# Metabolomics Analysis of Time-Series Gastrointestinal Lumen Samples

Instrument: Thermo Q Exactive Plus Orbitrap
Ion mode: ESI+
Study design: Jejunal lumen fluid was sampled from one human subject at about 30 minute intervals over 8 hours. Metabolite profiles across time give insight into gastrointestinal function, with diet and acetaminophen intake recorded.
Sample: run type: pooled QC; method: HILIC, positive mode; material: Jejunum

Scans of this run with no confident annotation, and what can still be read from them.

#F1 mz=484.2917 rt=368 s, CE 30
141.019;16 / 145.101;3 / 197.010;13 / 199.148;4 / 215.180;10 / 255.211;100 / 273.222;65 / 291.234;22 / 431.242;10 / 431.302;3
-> [M+NH4]+ of C25H38O8; probably Androsterone glucuronide, CC12CCC3C(CCC4CC(OC5OC(C(=O)O)C(O)C(O)C5O)CCC43C)C1CCC2=O or a near isomer.
Structure candidates for C25H38O8 [M+NH4]+, most likely first: Androsterone glucuronide, CC12CCC3C(CCC4CC(OC5OC(C(=O)O)C(O)C(O)C5O)CCC43C)C1CCC2=O 0.73 | 5alpha-dihydrotestosterone 17-O-(beta-glucuronate), CC12CCC(=O)CC1CCC1C2CCC2(C)C(OC3OC(C(=O)O)C(O)C(O)C3O)CCC12 0.05 | not listed 0.22
Peak assignments: 141.019 C6H5O4+ | 215.180 C16H23+ | 255.211 C19H27+ | 273.222 C19H29O+

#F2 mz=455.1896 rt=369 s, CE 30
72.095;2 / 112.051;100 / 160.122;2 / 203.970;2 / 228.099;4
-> Likely Deoxycytidine, N=c1ccn(C2CC(O)C(CO)O2)c(O)n1 (C9H13N3O4, [2M+H]+). Another ion of the same compound would help confirm this.
Peak assignments: 112.051 C4H6N3O+ (piece *n1ccc(=N)nc1O)

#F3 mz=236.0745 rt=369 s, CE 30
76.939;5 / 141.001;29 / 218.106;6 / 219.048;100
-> The ion is C12H14NO2S+. A better scan would help confirm this.
Peak assignments: 141.001 C6H5O2S+ | 219.048 C12H11O2S+

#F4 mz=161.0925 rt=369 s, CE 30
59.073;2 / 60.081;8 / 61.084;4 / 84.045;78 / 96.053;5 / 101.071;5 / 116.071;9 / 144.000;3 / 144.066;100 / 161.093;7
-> Tentatively Methyl 2,5-diamino-5-oxopentanoate, COC(=O)C(N)CCC(N)=O (C6H12N2O3, [M+H]+). Class: Carboxylic acids and derivatives.
Structure candidates for C6H12N2O3 [M+H]+, most likely first: Methyl 2,5-diamino-5-oxopentanoate, COC(=O)C(N)CCC(N)=O 0.63 | not listed 0.37
Peak assignments: 60.081 C3H10N+ | 84.045 C4H6NO+ | 101.071 C4H9N2O+ | 116.071 C5H10NO2+ | 144.066 C6H10NO3+ | 161.093 precursor

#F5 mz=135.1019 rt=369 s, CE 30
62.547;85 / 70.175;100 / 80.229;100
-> The ion is C6H15O3+. A better scan would help confirm this. Much of the strong signal is not assigned to this ion.

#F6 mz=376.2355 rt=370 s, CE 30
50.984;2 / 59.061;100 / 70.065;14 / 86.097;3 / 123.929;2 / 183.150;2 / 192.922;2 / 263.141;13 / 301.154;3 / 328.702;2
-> Tentative formulas, best first: C19H30N5O3+, score 0.29. Fragments with one fitting formula: 70.065 C4H8N+, 59.061 C2H7N2+.

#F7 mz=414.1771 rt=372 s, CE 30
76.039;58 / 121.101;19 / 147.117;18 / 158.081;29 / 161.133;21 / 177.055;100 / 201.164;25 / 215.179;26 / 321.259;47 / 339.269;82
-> Best ion formula, uncertain: C19H28NO9+. A better scan would help confirm this. The spectrum may be mixed.
Peak assignments: 121.101 C9H13+ | 147.117 C11H15+ | 158.081 C7H12NO3+ | 161.133 C12H17+ | 177.055 C10H9O3+ | 201.164 C15H21+ | 215.179 C16H23+

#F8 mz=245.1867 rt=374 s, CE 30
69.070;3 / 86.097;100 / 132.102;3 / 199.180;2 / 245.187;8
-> [M+H]+ of C12H24N2O3; a weak lead is H-Leu-Ile-OH, CCC(C)C(NC(=O)C(N)CC(C)C)C(=O)O or something close to it.
Structure candidates for C12H24N2O3 [M+H]+, most likely first: Isoleucylisoleucine, CCC(C)C(N)C(=O)NC(C(=O)O)C(C)CC 0.06 | Leucylleucine, CC(C)CC(N)C(=O)NC(CC(C)C)C(=O)O 0.05 | H-Leu-Ile-OH, CCC(C)C(NC(=O)C(N)CC(C)C)C(=O)O 0.05 | H-Ile-Leu-OH, CCC(C)C(N)C(=O)NC(CC(C)C)C(=O)O 0.04 | not listed 0.80
Peak assignments: 86.097 C5H12N+ | 245.187 precursor

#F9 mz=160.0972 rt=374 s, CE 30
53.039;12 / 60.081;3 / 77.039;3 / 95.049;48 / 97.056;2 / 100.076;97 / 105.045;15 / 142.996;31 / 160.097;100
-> Ion C7H14NO3+, likely [M+H]+ of C7H13NO3; structure open.
Peak assignments: 53.039 C4H5+ | 95.049 C6H7O+ | 100.076 C5H10NO+ | 160.097 precursor

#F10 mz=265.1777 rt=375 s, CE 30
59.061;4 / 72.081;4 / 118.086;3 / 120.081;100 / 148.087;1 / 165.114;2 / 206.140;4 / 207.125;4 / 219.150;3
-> Best ion formula, uncertain: C12H21N6O+. Another ion of the same compound would help confirm this. The spectrum may be mixed.
Peak assignments: 59.061 C2H7N2+ | 120.081 C8H10N+ | 206.140 C10H16N5+

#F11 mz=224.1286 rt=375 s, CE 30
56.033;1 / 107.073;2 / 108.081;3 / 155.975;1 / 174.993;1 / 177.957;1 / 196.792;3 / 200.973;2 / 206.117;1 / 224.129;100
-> Best ion formula, uncertain: C12H18NO3+.

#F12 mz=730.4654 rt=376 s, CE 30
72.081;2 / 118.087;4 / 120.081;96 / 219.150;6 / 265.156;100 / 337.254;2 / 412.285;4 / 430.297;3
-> Tentative formulas, best first: C40H64N3O9+, score 0.52. If C40H64N3O9+: peaks explained: 265.156 C14H21N2O3+, 219.150 C13H19N2O+, 120.081 C8H10N+.

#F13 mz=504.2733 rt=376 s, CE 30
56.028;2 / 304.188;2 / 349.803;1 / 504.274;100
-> The ion is C26H43KNO6+. Another ion of the same compound would help confirm this.

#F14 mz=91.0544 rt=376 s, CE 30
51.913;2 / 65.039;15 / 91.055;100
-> The ion is C7H7+.
Peak assignments: 65.039 C5H5+ | 91.055 precursor

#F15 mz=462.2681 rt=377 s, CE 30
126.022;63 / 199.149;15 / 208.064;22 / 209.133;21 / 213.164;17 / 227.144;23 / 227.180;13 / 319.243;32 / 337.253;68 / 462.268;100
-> Best ion formula, uncertain: C26H40NO4S+.
Peak assignments: 126.022 C2H8NO3S+ | 199.149 C15H19+ | 208.064 C7H14NO4S+ | 209.133 C16H17+ | 213.164 C16H21+ | 227.144 C16H19O+ | 227.180 C17H23+ | 319.243 C24H31+ | 337.253 C24H33O+ | 462.268 precursor

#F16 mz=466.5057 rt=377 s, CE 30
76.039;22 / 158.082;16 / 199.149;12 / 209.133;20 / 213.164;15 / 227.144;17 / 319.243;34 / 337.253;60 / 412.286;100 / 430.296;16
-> Fragments with one fitting formula: 158.082 C7H12NO3+, 76.039 C2H6NO2+.

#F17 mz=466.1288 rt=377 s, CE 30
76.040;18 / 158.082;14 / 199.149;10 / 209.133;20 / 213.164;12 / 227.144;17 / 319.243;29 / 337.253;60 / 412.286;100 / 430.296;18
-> Fragments with one fitting formula: 158.082 C7H12NO3+, 76.040 C2H6NO2+.

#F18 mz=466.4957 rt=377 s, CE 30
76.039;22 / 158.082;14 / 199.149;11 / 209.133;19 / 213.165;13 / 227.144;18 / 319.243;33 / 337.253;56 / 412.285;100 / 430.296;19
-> Fragments with one fitting formula: 158.082 C7H12NO3+, 76.039 C2H6NO2+.

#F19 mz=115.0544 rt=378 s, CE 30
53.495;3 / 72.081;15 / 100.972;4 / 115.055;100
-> Best ion formula, uncertain: C9H7+. Possibly formed in the source.

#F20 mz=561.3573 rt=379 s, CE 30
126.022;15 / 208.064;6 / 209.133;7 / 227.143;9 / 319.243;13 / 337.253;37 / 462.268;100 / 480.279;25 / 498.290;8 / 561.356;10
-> Ion C28H53N2O7S+, likely [M+NH4]+ of C28H49NO7S; structure open.
Structure candidates for C28H49NO7S [M+NH4]+, most likely first: CCOC1CCC2(C)C(C1)CC(O)C1C2CC(O)C2(C)C(C(C)CCC(=O)NCCS(=O)(=O)O)CCC12 (in silico) 0.07 | CCOC1CC2CC(O)CCC2(C)C2CC(O)C3(C)C(C(C)CCC(=O)NCCS(=O)(=O)O)CCC3C12 (in silico) 0.06 | not listed 0.87
Peak assignments: 126.022 C2H8NO3S+ | 208.064 C7H14NO4S+ | 227.143 C16H19O+ | 337.253 C16H37N2O3S+ | 462.268 C26H40NO4S+ | 480.279 C26H42NO5S+ | 498.290 C26H44NO6S+ | 561.356 precursor

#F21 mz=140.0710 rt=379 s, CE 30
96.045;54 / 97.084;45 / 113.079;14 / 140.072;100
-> The ion is C7H10NO2+. A better scan would help confirm this.

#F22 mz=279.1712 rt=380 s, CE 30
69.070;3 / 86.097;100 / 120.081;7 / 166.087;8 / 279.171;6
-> [M+H]+ of C15H22N2O3; a weak lead is H-Leu-Phe-OH, CC(C)CC(N)C(=O)NC(Cc1ccccc1)C(=O)O or something close to it.
Structure candidates for C15H22N2O3 [M+H]+, most likely first: H-Leu-Phe-OH, CC(C)CC(N)C(=O)NC(Cc1ccccc1)C(=O)O 0.52 | H-Ile-Phe, CCC(C)C(N)C(=O)NC(Cc1ccccc1)C(=O)O 0.06 | not listed 0.42
Peak assignments: 86.097 C5H12N+ | 120.081 C8H10N+ | 166.087 C9H12NO2+ | 279.171 precursor

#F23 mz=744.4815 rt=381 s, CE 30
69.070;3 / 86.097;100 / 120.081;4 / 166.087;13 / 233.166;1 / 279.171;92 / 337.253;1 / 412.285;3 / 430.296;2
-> Tentative formulas, best first: C41H66N3O9+, score 0.41. Fragments with one fitting formula: 166.087 C9H12NO2+, 86.097 C5H12N+.

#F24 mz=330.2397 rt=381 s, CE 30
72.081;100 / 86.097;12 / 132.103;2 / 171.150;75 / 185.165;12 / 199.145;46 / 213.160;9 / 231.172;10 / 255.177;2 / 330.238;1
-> Ion C16H32N3O4+, likely [M+H]+ of C16H31N3O4; structure open.
Structure candidates for C16H31N3O4 [M+H]+, most likely first: Val-Val-Leu, CC(C)CC(NC(=O)C(NC(=O)C(N)C(C)C)C(C)C)C(=O)O 0.29 | Val-Val-Ile, CCC(C)C(NC(=O)C(NC(=O)C(N)C(C)C)C(C)C)C(=O)O 0.18 | not listed 0.53
Peak assignments: 72.081 C4H10N+ | 86.097 C5H12N+ | 171.150 C9H19N2O+ | 185.165 C10H21N2O+ | 199.145 C10H19N2O2+ | 213.160 C11H21N2O2+ | 330.238 precursor

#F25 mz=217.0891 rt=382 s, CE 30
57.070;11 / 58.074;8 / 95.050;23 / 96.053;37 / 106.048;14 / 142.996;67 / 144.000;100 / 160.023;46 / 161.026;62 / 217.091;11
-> Likely magnesium adduct ion: MgC4H16N3O4Na+.

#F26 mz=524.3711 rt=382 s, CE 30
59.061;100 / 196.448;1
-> The ion is C28H50N3O6+. Another ion of the same compound would help confirm this.
Peak assignments: 59.061 C2H7N2+

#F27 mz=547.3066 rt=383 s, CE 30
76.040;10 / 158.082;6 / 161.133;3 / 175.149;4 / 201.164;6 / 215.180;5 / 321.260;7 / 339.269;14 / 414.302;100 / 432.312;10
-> The ion is C26H47N2O8S+.

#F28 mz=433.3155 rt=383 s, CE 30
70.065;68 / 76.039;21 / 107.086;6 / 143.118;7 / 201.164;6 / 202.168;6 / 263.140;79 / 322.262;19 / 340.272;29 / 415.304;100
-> The ion is C26H42NO4+. The selected precursor is its M+1 isotope peak.

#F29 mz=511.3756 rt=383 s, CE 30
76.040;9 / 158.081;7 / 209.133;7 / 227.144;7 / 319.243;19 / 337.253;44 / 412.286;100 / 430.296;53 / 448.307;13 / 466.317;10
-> Ion C28H51N2O6+, likely [M+NH4]+ of C28H47NO6; structure open. Class: Steroids and steroid derivatives.
Structure candidates for C28H47NO6 [M+NH4]+, most likely first: CCOC(=O)CNC(=O)CCC(C)C1CCC2C3C(O)CC4CC(O)CCC4(C)C3CC(O)C12C 0.30 | not listed 0.70
Peak assignments: 76.040 C2H6NO2+ | 158.081 C7H12NO3+ | 209.133 C16H17+ | 227.144 C16H19O+ | 412.286 C26H38NO3+ | 430.296 C26H40NO4+ | 448.307 C26H42NO5+ | 466.317 C26H44NO6+

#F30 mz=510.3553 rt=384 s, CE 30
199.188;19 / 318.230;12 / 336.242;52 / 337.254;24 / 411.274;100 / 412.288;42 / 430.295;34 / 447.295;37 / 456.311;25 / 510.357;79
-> Unassigned.

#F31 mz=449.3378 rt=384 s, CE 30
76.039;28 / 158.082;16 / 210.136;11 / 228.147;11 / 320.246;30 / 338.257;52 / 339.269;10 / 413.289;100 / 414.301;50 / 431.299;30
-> Best ion formula, uncertain: C26H45N2O4+. Another ion of the same compound would help confirm this. The spectrum may be mixed.
Peak assignments: 76.039 C2H6NO2+ | 158.082 C7H12NO3+ | 210.136 C11H18N2O2+• | 320.246 C19H32N2O2+• | 338.257 C19H34N2O3+• | 339.269 C24H35O+ | 414.301 C26H40NO3+

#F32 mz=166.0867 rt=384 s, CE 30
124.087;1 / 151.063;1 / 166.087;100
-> Best ion formula, uncertain: C9H12NO2+.

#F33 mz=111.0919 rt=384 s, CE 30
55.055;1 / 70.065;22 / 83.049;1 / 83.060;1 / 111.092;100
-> The ion is C6H11N2+. A better scan would help confirm this.
Peak assignments: 70.065 C4H8N+ | 111.092 precursor

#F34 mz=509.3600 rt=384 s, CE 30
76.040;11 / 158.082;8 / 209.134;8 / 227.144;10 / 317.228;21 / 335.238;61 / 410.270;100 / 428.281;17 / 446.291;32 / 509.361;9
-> Best ion formula, uncertain: C28H49N2O6+.
Peak assignments: 76.040 C2H6NO2+ | 158.082 C7H12NO3+ | 209.134 C16H17+ | 227.144 C16H19O+ | 410.270 C26H36NO3+ | 428.281 C26H38NO4+ | 446.291 C26H40NO5+ | 509.361 precursor
